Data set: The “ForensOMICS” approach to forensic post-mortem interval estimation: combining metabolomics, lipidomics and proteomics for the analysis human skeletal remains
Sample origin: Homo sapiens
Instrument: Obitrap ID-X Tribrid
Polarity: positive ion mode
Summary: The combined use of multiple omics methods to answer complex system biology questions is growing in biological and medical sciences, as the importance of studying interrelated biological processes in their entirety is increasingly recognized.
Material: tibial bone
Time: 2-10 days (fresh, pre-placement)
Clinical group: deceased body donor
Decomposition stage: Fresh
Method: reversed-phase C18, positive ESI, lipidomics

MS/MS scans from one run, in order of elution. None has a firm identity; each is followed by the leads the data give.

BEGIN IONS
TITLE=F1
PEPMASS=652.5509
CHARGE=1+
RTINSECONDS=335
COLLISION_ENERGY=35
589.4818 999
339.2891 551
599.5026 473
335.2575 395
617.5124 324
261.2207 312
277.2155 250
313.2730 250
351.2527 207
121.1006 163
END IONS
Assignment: Ion formula probably C39H74NO6+.
Peak assignments: 121.1006 = C9H13+ | 261.2207 = C18H29O+ | 277.2155 = C18H29O2+ | 313.2730 = C19H37O3+ | 335.2575 = C21H35O3+ | 339.2891 = C21H39O3+ | 351.2527 = C21H35O4+ | 589.4818 = C37H65O5+ | 599.5026 = C39H67O4+ | 617.5124 = C39H69O5+

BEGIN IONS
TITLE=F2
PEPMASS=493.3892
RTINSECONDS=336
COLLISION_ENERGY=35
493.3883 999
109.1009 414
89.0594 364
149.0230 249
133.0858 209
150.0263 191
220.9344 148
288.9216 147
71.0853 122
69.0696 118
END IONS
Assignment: Ion formula probably C30H53O5+. Possibly formed in the source.
Peak assignments: 69.0696 = C5H9+ | 71.0853 = C5H11+ | 109.1009 = C8H13+ | 149.0230 = C8H5O3+ | 493.3883 = C30H53O5+ (precursor)

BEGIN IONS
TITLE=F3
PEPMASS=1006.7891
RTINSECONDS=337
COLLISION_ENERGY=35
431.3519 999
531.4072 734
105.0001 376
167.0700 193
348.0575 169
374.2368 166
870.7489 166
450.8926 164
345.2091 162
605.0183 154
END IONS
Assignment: By mass alone: 167.0700 C9H11O3+.

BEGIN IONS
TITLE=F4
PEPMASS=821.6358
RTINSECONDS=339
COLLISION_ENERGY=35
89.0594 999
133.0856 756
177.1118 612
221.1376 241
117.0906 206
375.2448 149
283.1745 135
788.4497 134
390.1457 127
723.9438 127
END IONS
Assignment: By mass alone: 133.0856 C6H13O3+, 117.0906 C6H13O2+, 89.0594 C4H9O2+. The spectrum may be mixed.

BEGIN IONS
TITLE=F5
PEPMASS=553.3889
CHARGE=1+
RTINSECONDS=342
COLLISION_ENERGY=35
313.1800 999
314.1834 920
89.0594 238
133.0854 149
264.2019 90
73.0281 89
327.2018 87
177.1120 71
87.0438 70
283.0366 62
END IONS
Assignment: [M+Na]+ of C30H58O5S; a weak lead is CCCCCCCCCCCCOC(=O)CCSCCC(=O)OCCCCCCC(O)CCCCC or something close to it. Another ion of the same compound would help confirm this.
Peak assignments: 73.0281 = C3H5O2+ | 87.0438 = C4H7O2+ | 313.1800 = C15H30NaO3S+

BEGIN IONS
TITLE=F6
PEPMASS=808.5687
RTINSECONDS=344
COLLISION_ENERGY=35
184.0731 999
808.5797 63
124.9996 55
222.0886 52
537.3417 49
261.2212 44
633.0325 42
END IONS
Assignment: [M+H]+ of C42H82NO11P; a weak lead is CCCCCCCCCCCCCCCC(=O)OCC(COP(=O)([O-])OCC[N+](C)(C)C)OC(=O)CCCCCCCC1OOC(CCCCCCCC)O1 or something close to it. Class: Glycerophospholipids.
Peak assignments: 124.9996 = C2H6O4P+ | 184.0731 = C5H15NO4P+ | 222.0886 = C8H17NO4P+ | 261.2212 = C18H29O+

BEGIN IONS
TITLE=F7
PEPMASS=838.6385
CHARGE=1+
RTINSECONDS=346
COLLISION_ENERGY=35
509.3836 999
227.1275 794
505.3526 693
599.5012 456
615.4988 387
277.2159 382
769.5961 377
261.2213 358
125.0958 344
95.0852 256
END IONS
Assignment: Ion formula probably C48H88NO10+.
Peak assignments: 95.0852 = C7H11+ | 125.0958 = C8H13O+ | 227.1275 = C12H19O4+ | 261.2213 = C18H29O+ | 277.2159 = C18H29O2+ | 505.3526 = C30H49O6+ | 509.3836 = C30H53O6+ | 599.5012 = C39H67O4+ | 615.4988 = C39H67O5+

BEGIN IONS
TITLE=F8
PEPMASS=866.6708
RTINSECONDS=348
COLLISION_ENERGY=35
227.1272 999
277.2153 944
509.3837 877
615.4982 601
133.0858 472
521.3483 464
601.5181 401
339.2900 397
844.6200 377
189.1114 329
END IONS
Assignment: By mass alone: 133.0858 C6H13O3+.

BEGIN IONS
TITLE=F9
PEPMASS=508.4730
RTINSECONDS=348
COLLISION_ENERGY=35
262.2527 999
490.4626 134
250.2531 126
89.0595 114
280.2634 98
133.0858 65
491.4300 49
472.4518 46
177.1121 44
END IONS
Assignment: Probably Cer 32:2;O2, C32H61NO3, as [M+H]+. The spectrum may be mixed.
Peak assignments: 250.2531 = C17H32N+ | 262.2527 = C18H32N+ | 280.2634 = C18H34NO+ | 472.4518 = C32H58NO+

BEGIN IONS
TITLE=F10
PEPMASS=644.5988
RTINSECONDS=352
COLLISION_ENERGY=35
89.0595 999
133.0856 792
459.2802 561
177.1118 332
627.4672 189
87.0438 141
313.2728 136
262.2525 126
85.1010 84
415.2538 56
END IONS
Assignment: By mass alone: 133.0856 C6H13O3+, 89.0595 C4H9O2+, 87.0438 C4H7O2+, 85.1010 C6H13+.

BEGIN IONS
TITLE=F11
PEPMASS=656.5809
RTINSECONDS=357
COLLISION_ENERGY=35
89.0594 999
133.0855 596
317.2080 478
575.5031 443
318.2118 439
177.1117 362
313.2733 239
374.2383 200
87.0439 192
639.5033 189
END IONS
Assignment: Ion formula probably C39H78NO6+. The spectrum may be mixed.
Peak assignments: 87.0439 = C4H7O2+ | 313.2733 = C19H37O3+ | 575.5031 = C37H67O4+

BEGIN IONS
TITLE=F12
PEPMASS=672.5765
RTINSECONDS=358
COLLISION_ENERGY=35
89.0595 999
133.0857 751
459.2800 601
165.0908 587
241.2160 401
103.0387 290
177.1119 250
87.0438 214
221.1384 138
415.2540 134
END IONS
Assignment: Ion formula probably C39H78NO7+. The call may need more than this one scan. The spectrum may be mixed.
Peak assignments: 87.0438 = C4H7O2+ | 103.0387 = C4H7O3+ | 165.0908 = C10H13O2+ | 241.2160 = C15H29O2+

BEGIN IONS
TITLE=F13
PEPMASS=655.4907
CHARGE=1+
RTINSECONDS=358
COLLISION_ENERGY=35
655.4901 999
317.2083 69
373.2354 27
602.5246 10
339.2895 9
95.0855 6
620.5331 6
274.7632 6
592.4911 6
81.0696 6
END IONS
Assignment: Ion formula probably C39H68NaO6+.
Peak assignments: 81.0696 = C6H9+ | 95.0855 = C7H11+ | 317.2083 = C18H30NaO3+ | 339.2895 = C21H39O3+ | 655.4901 = C39H68NaO6+ (precursor)

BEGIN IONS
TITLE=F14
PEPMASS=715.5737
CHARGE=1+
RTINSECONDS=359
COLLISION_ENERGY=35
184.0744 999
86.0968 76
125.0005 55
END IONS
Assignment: Probably SM 35:2;O2, C40H79N2O6P, as [M+H]+.
Peak assignments: 86.0968 = C5H12N+ | 125.0005 = C2H6O4P+ | 184.0744 = C12H10NO+

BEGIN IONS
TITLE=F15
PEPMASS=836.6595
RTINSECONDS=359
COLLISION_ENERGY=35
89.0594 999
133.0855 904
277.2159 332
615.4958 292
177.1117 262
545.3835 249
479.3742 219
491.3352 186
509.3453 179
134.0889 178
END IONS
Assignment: By mass alone: 133.0855 C6H13O3+, 89.0594 C4H9O2+. The spectrum may be mixed.

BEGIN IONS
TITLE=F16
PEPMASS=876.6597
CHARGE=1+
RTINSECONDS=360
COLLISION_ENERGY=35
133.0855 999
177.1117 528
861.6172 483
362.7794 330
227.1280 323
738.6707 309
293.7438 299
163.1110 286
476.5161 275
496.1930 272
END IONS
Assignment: By mass alone: 163.1110 C11H15O+, 133.0855 C6H13O3+.

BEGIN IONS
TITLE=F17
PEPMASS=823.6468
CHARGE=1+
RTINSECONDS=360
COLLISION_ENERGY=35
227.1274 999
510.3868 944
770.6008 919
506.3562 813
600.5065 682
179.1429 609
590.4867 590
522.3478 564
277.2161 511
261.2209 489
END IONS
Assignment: No annotation.

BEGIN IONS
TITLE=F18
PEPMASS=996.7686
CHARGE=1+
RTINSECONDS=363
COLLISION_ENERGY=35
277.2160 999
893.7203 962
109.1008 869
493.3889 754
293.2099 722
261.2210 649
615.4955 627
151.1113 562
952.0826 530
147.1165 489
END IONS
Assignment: By mass alone: 151.1113 C10H15O+, 147.1165 C11H15+, 109.1008 C8H13+.

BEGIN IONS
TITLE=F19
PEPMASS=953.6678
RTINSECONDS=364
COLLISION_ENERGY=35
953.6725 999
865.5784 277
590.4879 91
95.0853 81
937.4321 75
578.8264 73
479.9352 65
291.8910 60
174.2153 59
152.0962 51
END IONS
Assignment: By mass alone: 95.0853 C7H11+. The spectrum may be mixed.

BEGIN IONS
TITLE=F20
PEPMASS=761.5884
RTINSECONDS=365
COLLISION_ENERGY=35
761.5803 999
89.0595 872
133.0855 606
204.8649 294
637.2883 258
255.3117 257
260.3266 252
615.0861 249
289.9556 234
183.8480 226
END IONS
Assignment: By mass alone: 133.0855 C6H13O3+, 89.0595 C4H9O2+. The spectrum may be mixed.

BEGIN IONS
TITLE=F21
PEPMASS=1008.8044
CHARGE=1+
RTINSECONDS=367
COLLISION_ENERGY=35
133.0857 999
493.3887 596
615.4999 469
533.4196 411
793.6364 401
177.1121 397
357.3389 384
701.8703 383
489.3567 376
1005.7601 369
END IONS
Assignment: By mass alone: 133.0857 C6H13O3+.

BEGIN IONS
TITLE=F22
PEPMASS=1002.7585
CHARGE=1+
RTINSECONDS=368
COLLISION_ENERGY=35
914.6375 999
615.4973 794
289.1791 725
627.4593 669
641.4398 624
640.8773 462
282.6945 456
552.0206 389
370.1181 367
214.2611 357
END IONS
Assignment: Not annotated.

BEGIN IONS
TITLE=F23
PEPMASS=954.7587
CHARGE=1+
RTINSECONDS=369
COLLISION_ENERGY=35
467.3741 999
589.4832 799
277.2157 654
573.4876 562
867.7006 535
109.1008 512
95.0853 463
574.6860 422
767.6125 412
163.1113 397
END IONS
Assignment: By mass alone: 163.1113 C11H15O+, 109.1008 C8H13+, 95.0853 C7H11+.

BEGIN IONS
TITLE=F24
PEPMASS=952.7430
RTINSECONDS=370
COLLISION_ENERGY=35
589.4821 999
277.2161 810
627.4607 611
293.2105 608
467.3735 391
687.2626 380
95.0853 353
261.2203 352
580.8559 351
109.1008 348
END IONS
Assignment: By mass alone: 109.1008 C8H13+, 95.0853 C7H11+. The spectrum may be mixed.

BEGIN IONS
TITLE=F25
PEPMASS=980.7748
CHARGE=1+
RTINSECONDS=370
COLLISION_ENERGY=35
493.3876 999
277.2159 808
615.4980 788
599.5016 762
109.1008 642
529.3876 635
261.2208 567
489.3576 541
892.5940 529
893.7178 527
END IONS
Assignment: By mass alone: 109.1008 C8H13+.

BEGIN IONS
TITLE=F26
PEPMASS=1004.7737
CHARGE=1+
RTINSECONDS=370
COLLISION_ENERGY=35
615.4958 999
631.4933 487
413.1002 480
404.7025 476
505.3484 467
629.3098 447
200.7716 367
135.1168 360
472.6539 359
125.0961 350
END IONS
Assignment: By mass alone: 135.1168 C10H15+, 125.0961 C8H13O+.

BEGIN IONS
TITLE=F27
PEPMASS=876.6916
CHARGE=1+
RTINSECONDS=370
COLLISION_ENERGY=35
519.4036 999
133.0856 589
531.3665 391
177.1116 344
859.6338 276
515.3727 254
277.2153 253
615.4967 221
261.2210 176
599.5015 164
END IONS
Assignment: By mass alone: 133.0856 C6H13O3+.

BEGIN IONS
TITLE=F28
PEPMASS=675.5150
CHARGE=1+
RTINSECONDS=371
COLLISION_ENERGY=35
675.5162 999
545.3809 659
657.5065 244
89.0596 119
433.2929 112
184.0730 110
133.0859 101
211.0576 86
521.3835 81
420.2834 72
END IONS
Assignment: Ion formula probably C39H72NaO7+.
Peak assignments: 184.0730 = C9H12O4+• | 211.0576 = C8H12NaO5+ | 433.2929 = C24H42NaO5+ | 521.3835 = C31H53O6+ | 545.3809 = C31H54NaO6+ | 657.5065 = C39H70NaO6+ | 675.5162 = C39H72NaO7+ (precursor)

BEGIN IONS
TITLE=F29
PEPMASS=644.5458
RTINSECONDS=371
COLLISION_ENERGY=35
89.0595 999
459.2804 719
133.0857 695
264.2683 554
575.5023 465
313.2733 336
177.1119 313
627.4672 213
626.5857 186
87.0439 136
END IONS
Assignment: Ion formula probably C37H74NO7+. The spectrum may be mixed.
Peak assignments: 87.0439 = C4H7O2+ | 264.2683 = C18H34N+ | 313.2733 = C19H37O3+

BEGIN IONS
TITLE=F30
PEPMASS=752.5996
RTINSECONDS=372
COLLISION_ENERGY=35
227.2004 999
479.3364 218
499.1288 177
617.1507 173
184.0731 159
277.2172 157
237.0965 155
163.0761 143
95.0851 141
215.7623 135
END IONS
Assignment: Ion formula probably C44H82NO8+.
Peak assignments: 95.0851 = C7H11+ | 184.0731 = C9H12O4+• | 227.2004 = C14H27O2+ | 237.0965 = C9H17O7+ | 479.3364 = C28H47O6+
